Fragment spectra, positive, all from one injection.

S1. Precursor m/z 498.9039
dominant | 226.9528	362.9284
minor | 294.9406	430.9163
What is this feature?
Likely inorganic or metal-containing ion. Retention time: 1.7 min.

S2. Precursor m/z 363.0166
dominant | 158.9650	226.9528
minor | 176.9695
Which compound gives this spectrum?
Likely inorganic or metal-containing ion. Retention time: 1.8 min.

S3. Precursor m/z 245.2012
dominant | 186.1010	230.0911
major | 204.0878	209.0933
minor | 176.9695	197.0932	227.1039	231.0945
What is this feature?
Ion formula probably C16H25N2+. Retention time: 2.1 min.

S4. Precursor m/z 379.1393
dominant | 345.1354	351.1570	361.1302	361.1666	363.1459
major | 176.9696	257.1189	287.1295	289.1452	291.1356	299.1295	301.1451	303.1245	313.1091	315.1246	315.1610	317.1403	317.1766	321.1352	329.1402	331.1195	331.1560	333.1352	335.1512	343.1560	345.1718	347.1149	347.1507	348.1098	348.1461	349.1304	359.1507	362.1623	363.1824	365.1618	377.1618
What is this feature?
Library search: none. Formula: undetermined. Precursor loses CH2O2 to 333.1352, CH2O2 + H2O to 315.1246. Retention time: 9.5 min.

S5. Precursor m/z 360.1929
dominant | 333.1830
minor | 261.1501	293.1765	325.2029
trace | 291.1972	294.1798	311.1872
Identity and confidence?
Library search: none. Ranked ion formulas (unconfirmed): C17H31NO5P+ (score 0.42, explains 54%). Precursor loses HCN to 333.1830. Retention time: 12.4 min.

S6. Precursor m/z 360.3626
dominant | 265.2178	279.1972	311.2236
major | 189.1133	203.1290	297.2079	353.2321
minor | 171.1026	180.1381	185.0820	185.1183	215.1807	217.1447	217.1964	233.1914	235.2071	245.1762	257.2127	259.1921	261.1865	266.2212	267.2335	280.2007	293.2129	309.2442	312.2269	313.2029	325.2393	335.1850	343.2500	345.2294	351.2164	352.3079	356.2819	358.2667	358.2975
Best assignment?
Ion formula probably C25H46N+. Some main peaks are unassigned, so the spectrum may be mixed. Retention time: 13.6 min.

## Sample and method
Source given for the study: environmental samples
Extract: PPL solid-phase extraction
Material: algae extract 15% in marine DOM
Method: laboratory 23
Dataset: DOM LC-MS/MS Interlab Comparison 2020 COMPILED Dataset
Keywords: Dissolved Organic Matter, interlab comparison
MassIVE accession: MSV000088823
